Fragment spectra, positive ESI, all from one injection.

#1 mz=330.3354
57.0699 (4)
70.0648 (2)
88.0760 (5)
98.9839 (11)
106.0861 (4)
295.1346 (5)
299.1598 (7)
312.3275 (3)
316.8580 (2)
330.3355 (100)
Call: Ion formula C20H44NO2+; adduct and structure open. A better scan would help confirm this.

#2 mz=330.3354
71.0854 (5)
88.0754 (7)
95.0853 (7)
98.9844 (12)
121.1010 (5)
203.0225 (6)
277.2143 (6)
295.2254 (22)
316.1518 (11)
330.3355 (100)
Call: Ion formula C20H44NO2+; adduct and structure open. A better scan would help confirm this.

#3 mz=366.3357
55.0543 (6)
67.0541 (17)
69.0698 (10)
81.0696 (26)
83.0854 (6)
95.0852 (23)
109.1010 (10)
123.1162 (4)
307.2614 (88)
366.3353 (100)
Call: Ion formula C23H44NO2+; adduct and structure open.

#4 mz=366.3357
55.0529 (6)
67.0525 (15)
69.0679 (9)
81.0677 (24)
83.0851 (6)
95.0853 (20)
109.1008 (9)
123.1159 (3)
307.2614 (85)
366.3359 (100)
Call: Ion formula C23H44NO2+; adduct and structure open. A better scan would help confirm this.

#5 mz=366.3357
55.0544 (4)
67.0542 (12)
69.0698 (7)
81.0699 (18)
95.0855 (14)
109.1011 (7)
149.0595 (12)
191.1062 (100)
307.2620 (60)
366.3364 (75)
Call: Mass differences fit C3H9N to 307.2620. Ion formula C23H44NO2+; adduct and structure open.

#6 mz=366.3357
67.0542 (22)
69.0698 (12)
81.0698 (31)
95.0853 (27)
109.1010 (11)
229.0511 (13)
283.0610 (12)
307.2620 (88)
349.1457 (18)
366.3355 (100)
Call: Mass differences fit C3H9N to 307.2620. Peaks explained: 307.2620 C20H35O2+, 109.1010 C8H13+, 95.0853 C7H11+, 81.0698 C6H9+, 69.0698 C5H9+, 67.0542 C5H7+. Tentatively the lipid FA 18:2 ester of choline (C23H44NO2, [M]+).

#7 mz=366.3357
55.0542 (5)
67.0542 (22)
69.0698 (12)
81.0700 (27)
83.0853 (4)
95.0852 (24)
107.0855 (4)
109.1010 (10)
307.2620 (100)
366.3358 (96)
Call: Mass differences fit C3H9N to 307.2620. Fragment formulas: 307.2620 C20H35O2+, 109.1010 C8H13+, 95.0852 C7H11+, 81.0700 C6H9+, 69.0698 C5H9+, 67.0542 C5H7+. Tentatively the lipid FA 18:2 ester of choline (C23H44NO2, [M]+).

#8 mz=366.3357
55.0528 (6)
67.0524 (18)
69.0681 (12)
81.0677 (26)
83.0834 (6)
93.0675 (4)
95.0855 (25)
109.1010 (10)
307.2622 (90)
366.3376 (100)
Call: Mass differences fit C3H9N to 307.2622. Tentatively the lipid FA 18:2 ester of choline (C23H44NO2, [M]+). A better scan would help confirm this.

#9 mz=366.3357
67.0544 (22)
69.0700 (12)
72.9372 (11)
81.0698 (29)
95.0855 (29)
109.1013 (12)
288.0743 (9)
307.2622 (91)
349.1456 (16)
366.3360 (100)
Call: Mass differences fit C3H9N to 307.2622. Tentatively the lipid FA 18:2 ester of choline (C23H44NO2, [M]+).

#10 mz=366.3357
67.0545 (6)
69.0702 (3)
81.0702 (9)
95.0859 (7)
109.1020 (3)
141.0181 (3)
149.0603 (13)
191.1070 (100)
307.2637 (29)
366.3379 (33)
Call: Mass differences fit C3H9N to 307.2637. Fragment formulas: 307.2637 C20H35O2+, 95.0859 C7H11+, 81.0702 C6H9+, 67.0545 C5H7+. Ion formula C23H44NO2+; adduct and structure open.

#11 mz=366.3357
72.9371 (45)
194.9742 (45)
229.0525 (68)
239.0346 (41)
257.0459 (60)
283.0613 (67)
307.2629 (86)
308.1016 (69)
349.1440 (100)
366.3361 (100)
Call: Mass differences fit C3H9N to 307.2629. Ion formula C23H44NO2+; adduct and structure open. A better scan would help confirm this. Much of the strong signal is not assigned to this ion.

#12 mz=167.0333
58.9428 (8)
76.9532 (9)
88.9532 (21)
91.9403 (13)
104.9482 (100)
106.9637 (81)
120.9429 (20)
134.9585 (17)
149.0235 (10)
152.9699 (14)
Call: Likely inorganic or metal-containing ion.

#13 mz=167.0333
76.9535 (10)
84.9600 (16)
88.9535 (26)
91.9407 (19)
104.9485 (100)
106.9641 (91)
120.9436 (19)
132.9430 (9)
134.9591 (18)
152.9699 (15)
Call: Likely inorganic or metal-containing ion.

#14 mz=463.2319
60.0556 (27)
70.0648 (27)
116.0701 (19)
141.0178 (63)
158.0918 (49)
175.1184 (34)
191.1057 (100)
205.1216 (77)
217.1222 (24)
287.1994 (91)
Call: Mass differences fit C6H8O6 to 287.1994. Small ions: 158.0918 C6H12N3O2+, 116.0701 C5H10NO2+, 70.0648 C4H8N+. Often a marker: 70.0648 (proline immonium); isomers are possible. Formula: undetermined. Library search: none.

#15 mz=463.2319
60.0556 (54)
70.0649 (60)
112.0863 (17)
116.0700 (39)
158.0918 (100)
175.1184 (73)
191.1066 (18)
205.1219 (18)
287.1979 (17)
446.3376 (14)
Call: Small ions: 158.0918 C6H12N3O2+, 116.0700 C5H10NO2+, 112.0863 C5H10N3+, 70.0649 C4H8N+. Often a marker: 70.0649 (proline immonium); isomers are possible. Formula: undetermined. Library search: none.

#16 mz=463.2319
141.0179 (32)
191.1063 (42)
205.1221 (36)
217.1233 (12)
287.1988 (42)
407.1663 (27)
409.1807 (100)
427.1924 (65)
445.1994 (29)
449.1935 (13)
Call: Ion formula C25H35O8+; adduct and structure open. A better scan would help confirm this.

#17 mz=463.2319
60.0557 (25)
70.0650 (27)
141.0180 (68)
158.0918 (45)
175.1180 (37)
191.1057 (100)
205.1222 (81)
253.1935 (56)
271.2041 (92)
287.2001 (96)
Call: Mass differences fit C6H8O6 to 287.2001. Small ions: 158.0918 C6H12N3O2+, 70.0650 C4H8N+. Often a marker: 70.0650 (proline immonium); isomers are possible. Formula: undetermined. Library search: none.

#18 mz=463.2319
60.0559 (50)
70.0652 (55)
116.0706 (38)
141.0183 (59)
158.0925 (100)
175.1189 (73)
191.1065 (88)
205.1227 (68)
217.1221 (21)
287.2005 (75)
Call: Mass differences fit C6H8O6 to 287.2005. Small ions: 158.0925 C6H12N3O2+, 141.0183 C6H5O4+, 116.0706 C5H10NO2+, 70.0652 C4H8N+. Often a marker: 70.0652 (proline immonium); isomers are possible. Formula: undetermined. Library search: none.

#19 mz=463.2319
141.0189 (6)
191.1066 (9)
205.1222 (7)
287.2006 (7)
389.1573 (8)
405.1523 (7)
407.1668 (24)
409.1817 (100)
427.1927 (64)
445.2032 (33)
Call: Ion formula C25H35O8+; adduct and structure open. A better scan would help confirm this.

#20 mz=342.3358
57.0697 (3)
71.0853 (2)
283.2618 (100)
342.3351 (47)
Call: Ion formula C21H44NO2+; adduct and structure open.

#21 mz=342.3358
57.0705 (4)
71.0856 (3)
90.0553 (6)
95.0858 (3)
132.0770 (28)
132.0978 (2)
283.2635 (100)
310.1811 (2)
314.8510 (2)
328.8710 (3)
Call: Mass differences fit C3H9N to 283.2635. Tentatively hexadecanoylcholine, CCCCCCCCCCCCCCCC(=O)OCC[N+](C)(C)C or a related isomer (C21H44NO2, [M]+).
Candidates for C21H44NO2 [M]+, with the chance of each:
0.69 hexadecanoylcholine, CCCCCCCCCCCCCCCC(=O)OCC[N+](C)(C)C
0.31 none of these

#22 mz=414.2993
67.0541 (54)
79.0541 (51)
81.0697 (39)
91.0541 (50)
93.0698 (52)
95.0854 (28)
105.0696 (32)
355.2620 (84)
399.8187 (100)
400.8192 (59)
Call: Peaks explained: 355.2620 C24H35O2+, 93.0698 C7H9+, 79.0541 C6H7+, 67.0541 C5H7+. C26H40NO3+; most likely C26H43NO5 as [M+H-2H2O]+. No structure assigned.

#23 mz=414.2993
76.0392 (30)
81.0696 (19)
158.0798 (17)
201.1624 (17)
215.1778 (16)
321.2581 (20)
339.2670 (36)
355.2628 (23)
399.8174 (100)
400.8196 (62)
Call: Mass differences fit C2H5NO2 to 339.2670. Small ions: 81.0696 C6H9+, 76.0392 C2H6NO2+. Formula: undetermined. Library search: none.

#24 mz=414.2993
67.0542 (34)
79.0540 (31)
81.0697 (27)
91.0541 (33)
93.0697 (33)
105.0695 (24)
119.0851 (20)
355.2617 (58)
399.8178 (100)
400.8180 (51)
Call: C26H40NO3+; most likely C26H43NO5 as [M+H-2H2O]+. No structure assigned.

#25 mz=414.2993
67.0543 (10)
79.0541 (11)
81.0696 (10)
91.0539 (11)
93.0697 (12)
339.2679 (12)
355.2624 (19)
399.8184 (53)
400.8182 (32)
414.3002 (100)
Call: Mass differences fit C2H5NO2 to 339.2679. C26H40NO3+; most likely C26H43NO5 as [M+H-2H2O]+. No structure assigned.

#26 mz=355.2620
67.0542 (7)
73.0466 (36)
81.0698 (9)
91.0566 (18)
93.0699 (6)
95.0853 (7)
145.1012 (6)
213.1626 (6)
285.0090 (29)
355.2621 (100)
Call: Ion formula C24H35O2+; adduct and structure open. A better scan would help confirm this.

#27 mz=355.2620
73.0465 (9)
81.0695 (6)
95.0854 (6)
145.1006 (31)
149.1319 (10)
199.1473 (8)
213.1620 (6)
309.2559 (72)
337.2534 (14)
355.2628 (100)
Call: Mass differences fit H2O to 337.2534. Ion formula C24H35O2+; adduct and structure open.

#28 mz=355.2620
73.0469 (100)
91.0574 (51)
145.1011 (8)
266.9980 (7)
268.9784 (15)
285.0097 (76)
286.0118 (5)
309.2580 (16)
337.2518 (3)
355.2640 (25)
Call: Likely siloxane background ion.

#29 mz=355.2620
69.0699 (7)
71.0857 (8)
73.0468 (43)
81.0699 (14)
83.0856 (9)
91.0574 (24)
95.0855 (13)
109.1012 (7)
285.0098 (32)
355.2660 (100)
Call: Small ions: 109.1012 C8H13+, 95.0855 C7H11+, 83.0856 C6H11+, 81.0699 C6H9+, 71.0857 C5H11+, 69.0699 C5H9+. Formula: undetermined. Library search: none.

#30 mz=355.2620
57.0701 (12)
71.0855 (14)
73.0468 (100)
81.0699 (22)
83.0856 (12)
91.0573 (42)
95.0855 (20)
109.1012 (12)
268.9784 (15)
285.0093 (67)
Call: Small ions: 109.1012 C8H13+, 95.0855 C7H11+, 83.0856 C6H11+, 81.0699 C6H9+, 71.0855 C5H11+, 57.0701 C4H9+. Formula: undetermined. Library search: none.

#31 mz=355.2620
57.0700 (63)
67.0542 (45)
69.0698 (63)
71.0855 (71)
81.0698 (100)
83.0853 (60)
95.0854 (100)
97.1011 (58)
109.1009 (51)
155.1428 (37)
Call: Ion formula C24H35O2+; adduct and structure open. A better scan would help confirm this.
Candidates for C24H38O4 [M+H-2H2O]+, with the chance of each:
0.29 Apocholic acid, CC(CCC(=O)O)C1CCC2=C3CCC4CC(O)CCC4(C)C3CC(O)C21C
0.09 CC(CCC(=O)O)C1CCC2C3C(O)CC4CCC=CC4(C)C3CC(O)C12C
0.62 none of these

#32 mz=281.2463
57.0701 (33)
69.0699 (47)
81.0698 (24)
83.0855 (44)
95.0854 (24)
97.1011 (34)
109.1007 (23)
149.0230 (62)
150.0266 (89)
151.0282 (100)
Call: Ion formula C18H33O2+; adduct and structure open.

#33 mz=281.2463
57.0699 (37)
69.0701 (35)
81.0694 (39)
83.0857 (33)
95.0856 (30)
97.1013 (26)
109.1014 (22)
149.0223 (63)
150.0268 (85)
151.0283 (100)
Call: Ion formula C18H33O2+; adduct and structure open.

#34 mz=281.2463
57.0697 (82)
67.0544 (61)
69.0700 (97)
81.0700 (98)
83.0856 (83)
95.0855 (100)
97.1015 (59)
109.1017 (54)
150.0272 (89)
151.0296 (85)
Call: Ion formula C18H33O2+; adduct and structure open. Likely class: Fatty Acyls.
